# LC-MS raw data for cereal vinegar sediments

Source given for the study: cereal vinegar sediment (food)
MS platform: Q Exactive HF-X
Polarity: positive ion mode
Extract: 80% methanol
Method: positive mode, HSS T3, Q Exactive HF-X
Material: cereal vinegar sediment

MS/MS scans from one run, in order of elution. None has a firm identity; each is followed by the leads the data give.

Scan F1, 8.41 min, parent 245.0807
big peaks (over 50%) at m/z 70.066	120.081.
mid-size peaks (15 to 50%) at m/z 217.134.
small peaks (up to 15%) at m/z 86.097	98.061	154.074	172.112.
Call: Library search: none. No confident formula. Low-mass fragments fit 86.097 C5H12N+, 70.066 C4H8N+. Often a marker: 70.066 (proline immonium); isomers are possible.

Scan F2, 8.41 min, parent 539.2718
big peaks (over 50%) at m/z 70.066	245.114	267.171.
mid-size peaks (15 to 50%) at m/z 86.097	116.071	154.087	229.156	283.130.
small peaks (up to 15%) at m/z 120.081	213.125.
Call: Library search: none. No confident formula. Low-mass fragments fit 154.087 C8H12NO2+, 120.081 C8H10N+, 116.071 C5H10NO2+, 86.097 C5H12N+, 70.066 C4H8N+. Often a marker: 86.097 (leucine or isoleucine immonium), 70.066 (proline immonium); isomers are possible.

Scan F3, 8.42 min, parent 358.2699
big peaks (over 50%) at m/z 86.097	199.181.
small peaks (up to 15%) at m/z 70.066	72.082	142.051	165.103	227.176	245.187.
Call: Likely formula C18H35N3O4 ([M+H]+, ion C18H36N3O4+).
Ranked candidates for C18H35N3O4 [M+H]+: Leu-leu-leu, CC(C)CC(N)C(=O)NC(CC(C)C)C(=O)NC(CC(C)C)C(=O)O (0.15); Ile-Ile-Ile, CCC(C)C(N)C(=O)NC(C(=O)NC(C(=O)O)C(C)CC)C(C)CC (0.04); none of these (0.81)
Peak assignments: 70.066 C4H8N+; 86.097 C5H12N+; 165.103 C9H13N2O+ (C9H23NO3 lost); 199.181 C11H23N2O+ (C7H13NO3 lost); 227.176 C12H23N2O2+ (C6H13NO2 lost); 245.187 C12H25N2O3+ (C6H11NO lost)

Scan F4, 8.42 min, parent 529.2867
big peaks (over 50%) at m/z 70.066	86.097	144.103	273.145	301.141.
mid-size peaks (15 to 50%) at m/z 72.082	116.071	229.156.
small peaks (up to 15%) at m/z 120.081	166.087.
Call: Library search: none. Ranked ion formulas (unconfirmed): C24H41N4O9+ (88% of fragment height). Low-mass fragments fit 144.103 C7H14NO2+, 120.081 C8H10N+, 116.071 C5H10NO2+, 86.097 C5H12N+, 72.082 C4H10N+, 70.066 C4H8N+. Often a marker: 86.097 (leucine or isoleucine immonium), 70.066 (proline immonium); isomers are possible.

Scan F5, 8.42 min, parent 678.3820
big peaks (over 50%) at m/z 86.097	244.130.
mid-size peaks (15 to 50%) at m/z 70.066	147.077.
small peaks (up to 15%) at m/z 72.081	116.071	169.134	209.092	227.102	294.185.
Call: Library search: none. No confident formula. Low-mass fragments fit 169.134 C9H17N2O+, 147.077 C5H11N2O3+, 116.071 C5H10NO2+, 86.097 C5H12N+, 72.081 C4H10N+, 70.066 C4H8N+. Often a marker: 86.097 (leucine or isoleucine immonium), 70.066 (proline immonium); isomers are possible.

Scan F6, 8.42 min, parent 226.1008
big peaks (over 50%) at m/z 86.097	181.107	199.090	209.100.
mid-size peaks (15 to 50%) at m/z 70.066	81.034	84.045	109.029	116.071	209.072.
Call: Ion formula probably C10H16N3OS+.

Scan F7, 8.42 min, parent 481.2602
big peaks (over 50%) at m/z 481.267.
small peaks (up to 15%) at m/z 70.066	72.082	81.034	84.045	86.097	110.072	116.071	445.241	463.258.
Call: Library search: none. No confident formula. Mass differences fit 2 H2O to 445.241. Low-mass fragments fit 116.071 C5H10NO2+, 110.072 C5H8N3+, 84.045 C4H6NO+, 81.034 C5H5O+, 72.082 C4H10N+, 70.066 C4H8N+. Often a marker: 110.072 (histidine immonium), 84.045 (glutamate or glutamine fragment), 70.066 (proline immonium); isomers are possible.

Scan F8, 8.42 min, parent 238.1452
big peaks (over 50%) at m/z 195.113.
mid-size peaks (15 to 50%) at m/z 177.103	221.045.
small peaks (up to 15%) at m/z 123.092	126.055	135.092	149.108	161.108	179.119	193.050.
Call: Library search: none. No confident formula. Low-mass fragments fit 161.108 C10H13N2+, 126.055 C6H8NO2+.

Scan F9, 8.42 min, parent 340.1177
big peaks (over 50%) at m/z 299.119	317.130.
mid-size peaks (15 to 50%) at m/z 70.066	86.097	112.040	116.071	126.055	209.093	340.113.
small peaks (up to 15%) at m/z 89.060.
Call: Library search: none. No confident formula. Low-mass fragments fit 126.055 C6H8NO2+, 116.071 C5H10NO2+, 112.040 C5H6NO2+, 89.060 C4H9O2+, 86.097 C5H12N+, 70.066 C4H8N+. Often a marker: 86.097 (leucine or isoleucine immonium), 70.066 (proline immonium); isomers are possible.

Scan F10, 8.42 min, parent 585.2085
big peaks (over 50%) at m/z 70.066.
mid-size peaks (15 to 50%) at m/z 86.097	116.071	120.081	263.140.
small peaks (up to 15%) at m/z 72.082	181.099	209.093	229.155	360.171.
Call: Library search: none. No confident formula. Low-mass fragments fit 120.081 C8H10N+, 116.071 C5H10NO2+, 86.097 C5H12N+, 72.082 C4H10N+, 70.066 C4H8N+. Often a marker: 120.081 (phenylalanine immonium), 86.097 (leucine or isoleucine immonium), 70.066 (proline immonium); isomers are possible.

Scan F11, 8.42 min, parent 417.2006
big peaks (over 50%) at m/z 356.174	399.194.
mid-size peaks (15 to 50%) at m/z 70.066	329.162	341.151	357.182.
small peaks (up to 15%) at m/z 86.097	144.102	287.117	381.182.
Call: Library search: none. No confident formula. Mass differences fit 2 H2O to 381.182, C2H4O2 to 357.182. Low-mass fragments fit 144.102 C7H14NO2+, 86.097 C5H12N+, 70.066 C4H8N+. Often a marker: 70.066 (proline immonium); isomers are possible.

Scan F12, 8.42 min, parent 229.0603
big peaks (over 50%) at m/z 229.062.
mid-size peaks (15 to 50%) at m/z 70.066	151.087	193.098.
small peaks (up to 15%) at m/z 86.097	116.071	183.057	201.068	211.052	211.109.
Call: Likely formula C12H8N2O3 ([M+H]+, ion C12H9N2O3+).

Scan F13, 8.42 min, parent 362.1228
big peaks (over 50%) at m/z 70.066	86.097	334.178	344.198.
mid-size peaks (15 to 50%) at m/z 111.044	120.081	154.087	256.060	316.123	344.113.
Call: Ion formula probably C18H20NO7+.
Peak assignments: 70.066 C4H8N+; 86.097 C5H12N+; 111.044 C6H7O2+; 120.081 C8H10N+; 154.087 C8H12NO2+; 256.060 C11H12O7+•

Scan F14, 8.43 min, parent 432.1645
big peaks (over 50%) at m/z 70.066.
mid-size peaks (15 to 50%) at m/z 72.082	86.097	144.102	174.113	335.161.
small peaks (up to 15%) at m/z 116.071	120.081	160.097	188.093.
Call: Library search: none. No confident formula. Low-mass fragments fit 174.113 C8H16NO3+, 160.097 C7H14NO3+, 144.102 C7H14NO2+, 120.081 C8H10N+, 116.071 C5H10NO2+, 86.097 C5H12N+, 72.082 C4H10N+, 70.066 C4H8N+. Often a marker: 86.097 (leucine or isoleucine immonium), 70.066 (proline immonium); isomers are possible.

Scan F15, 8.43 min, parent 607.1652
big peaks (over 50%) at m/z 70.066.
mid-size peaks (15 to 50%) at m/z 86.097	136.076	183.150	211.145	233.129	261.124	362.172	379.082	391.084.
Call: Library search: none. No confident formula. Low-mass fragments fit 136.076 C8H10NO+, 86.097 C5H12N+, 70.066 C4H8N+. Often a marker: 136.076 (tyrosine immonium), 86.097 (leucine or isoleucine immonium), 70.066 (proline immonium); isomers are possible.

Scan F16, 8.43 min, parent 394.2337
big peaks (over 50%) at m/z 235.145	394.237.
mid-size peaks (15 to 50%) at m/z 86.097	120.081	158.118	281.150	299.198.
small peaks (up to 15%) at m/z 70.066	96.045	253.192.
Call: Ion formula probably C20H32N3O5+.
Peak assignments: 70.066 C4H8N+; 86.097 C5H12N+; 96.045 C5H6NO+; 120.081 C8H10N+; 158.118 C8H16NO2+; 235.145 C13H19N2O2+ (C7H13NO3 lost); 253.192 C14H25N2O2+ (C6H7NO3 lost); 281.150 C14H21N2O4+ (C6H11NO lost); 299.198 C15H27N2O4+ (C5H5NO lost); 394.237 C20H32N3O5+ (precursor)

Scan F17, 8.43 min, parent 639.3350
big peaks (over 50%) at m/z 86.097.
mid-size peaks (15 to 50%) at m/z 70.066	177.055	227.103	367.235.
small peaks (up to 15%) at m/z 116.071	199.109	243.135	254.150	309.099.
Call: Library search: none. No confident formula. Low-mass fragments fit 116.071 C5H10NO2+, 86.097 C5H12N+, 70.066 C4H8N+. Often a marker: 86.097 (leucine or isoleucine immonium), 70.066 (proline immonium); isomers are possible.

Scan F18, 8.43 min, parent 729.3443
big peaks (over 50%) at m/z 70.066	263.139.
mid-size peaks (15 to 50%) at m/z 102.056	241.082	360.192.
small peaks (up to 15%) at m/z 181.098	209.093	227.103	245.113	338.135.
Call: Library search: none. No confident formula. Low-mass fragments fit 102.056 C4H8NO2+, 70.066 C4H8N+. Often a marker: 70.066 (proline immonium); isomers are possible.

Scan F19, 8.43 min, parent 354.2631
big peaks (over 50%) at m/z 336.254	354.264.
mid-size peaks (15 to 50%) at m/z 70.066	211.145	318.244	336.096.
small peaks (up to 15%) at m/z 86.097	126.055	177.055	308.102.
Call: Ion formula probably C20H36NO4+.
Peak assignments: 70.066 C4H8N+; 86.097 C5H12N+; 126.055 C6H8NO2+; 177.055 C10H9O3+ (C10H27NO lost); 318.244 C20H32NO2+ (2 H2O lost); 336.254 C20H34NO3+ (H2O lost); 354.264 C20H36NO4+ (precursor)

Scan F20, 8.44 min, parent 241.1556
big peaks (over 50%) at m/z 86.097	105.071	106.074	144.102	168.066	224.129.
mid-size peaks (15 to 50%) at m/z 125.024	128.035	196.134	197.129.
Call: Ion formula probably C12H21N2O3+. A better scan would help confirm this.
Peak assignments: 86.097 C5H12N+ (C7H9NO3 lost); 105.071 C8H9+ (C4H12N2O3 lost); 125.024 C6H5O3+ (C6H16N2 lost); 128.035 C5H6NO3+ (C7H15N lost); 144.102 C7H14NO2+ (C5H7NO lost); 168.066 C8H10NO3+ (C4H11N lost); 196.134 C11H18NO2+ (CH3NO lost); 197.129 C10H17N2O2+ (C2H4O lost); 224.129 C12H18NO3+ (NH3 lost)

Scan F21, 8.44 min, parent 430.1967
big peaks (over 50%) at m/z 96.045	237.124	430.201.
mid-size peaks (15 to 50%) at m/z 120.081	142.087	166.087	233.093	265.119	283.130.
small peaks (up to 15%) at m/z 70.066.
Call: Ion formula probably C22H28N3O6+.
Peak assignments: 70.066 C4H8N+; 96.045 C5H6NO+; 120.081 C8H10N+; 142.087 C7H12NO2+; 166.087 C9H12NO2+; 233.093 C12H13N2O3+ (C10H15NO3 lost); 237.124 C12H17N2O3+ (C10H11NO3 lost); 265.119 C13H17N2O4+ (C9H11NO2 lost); 283.130 C13H19N2O5+ (C9H9NO lost); 430.201 C22H28N3O6+ (precursor)

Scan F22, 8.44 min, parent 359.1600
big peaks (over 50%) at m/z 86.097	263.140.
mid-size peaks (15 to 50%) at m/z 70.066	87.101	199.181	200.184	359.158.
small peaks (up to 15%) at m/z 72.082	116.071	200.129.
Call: Ion formula probably C19H23N2O5+. This ion alone may not settle the call.
Peak assignments: 70.066 C4H8N+; 72.082 C4H10N+; 86.097 C5H12N+; 116.071 C5H10NO2+; 200.129 C10H18NO3+ (C9H5NO2 lost); 263.140 C14H19N2O3+ (C5H4O2 lost); 359.158 C19H23N2O5+ (precursor)

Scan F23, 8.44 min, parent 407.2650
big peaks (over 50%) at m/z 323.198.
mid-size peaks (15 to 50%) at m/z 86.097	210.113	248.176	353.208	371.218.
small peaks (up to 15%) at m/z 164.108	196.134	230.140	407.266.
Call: Ion formula probably C21H35N4O4+.
Peak assignments: 86.097 C5H12N+; 164.108 C10H14NO+; 196.134 C11H18NO2+; 210.113 C11H16NO3+ (C10H19N3O lost); 230.140 C11H20NO4+ (C10H15N3 lost); 248.176 C14H22N3O+ (C7H13NO3 lost); 323.198 C17H27N2O4+ (C4H8N2 lost); 407.266 C21H35N4O4+ (precursor)

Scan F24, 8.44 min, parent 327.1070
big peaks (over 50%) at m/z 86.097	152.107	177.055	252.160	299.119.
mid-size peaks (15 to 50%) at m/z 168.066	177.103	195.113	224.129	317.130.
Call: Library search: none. No confident formula. Low-mass fragments fit 168.066 C8H10NO3+, 152.107 C9H14NO+, 86.097 C5H12N+. Often a marker: 86.097 (leucine or isoleucine immonium); isomers are possible.

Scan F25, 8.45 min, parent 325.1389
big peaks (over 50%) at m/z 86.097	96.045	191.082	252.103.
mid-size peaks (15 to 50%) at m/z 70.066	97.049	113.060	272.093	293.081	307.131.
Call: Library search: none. No confident formula. Mass differences fit H2O to 307.131. Low-mass fragments fit 113.060 C6H9O2+, 96.045 C5H6NO+, 86.097 C5H12N+, 70.066 C4H8N+. Often a marker: 86.097 (leucine or isoleucine immonium), 70.066 (proline immonium); isomers are possible.

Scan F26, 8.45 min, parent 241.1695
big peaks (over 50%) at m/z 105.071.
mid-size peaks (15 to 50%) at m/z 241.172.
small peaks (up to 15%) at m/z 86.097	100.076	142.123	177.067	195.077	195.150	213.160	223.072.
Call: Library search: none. Ranked ion formulas (unconfirmed): C16H21N2+ (30% of fragment height). Low-mass fragments fit 105.071 C8H9+, 86.097 C5H12N+.

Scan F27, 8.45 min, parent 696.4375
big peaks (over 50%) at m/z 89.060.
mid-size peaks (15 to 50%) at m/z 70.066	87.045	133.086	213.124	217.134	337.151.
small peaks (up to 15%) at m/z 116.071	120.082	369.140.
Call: Ion formula probably C30H66NO16+.
Peak assignments: 87.045 C4H7O2+; 89.060 C4H9O2+; 133.086 C6H13O3+; 337.151 C14H25O9+; 369.140 C14H25O11+

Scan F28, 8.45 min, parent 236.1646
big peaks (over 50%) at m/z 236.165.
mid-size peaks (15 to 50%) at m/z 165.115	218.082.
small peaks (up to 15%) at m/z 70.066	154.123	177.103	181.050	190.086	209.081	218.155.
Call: Likely formula C14H21NO2 ([M+H]+, ion C14H22NO2+).

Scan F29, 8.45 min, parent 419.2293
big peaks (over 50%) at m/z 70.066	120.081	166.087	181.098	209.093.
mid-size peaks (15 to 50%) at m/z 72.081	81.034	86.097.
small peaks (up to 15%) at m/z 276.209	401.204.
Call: Ion formula probably C21H31N4O5+. This ion alone may not settle the call.
Peak assignments: 70.066 C4H8N+; 72.081 C4H10N+; 81.034 C5H5O+; 86.097 C5H12N+; 120.081 C8H10N+; 166.087 C9H12NO2+; 181.098 C9H13N2O2+; 209.093 C10H13N2O3+; 276.209 C16H26N3O+ (C5H5NO4 lost)

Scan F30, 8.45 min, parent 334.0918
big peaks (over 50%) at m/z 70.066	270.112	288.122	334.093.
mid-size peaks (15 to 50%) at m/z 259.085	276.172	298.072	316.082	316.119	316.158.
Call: Ion formula probably C16H16NO7+.
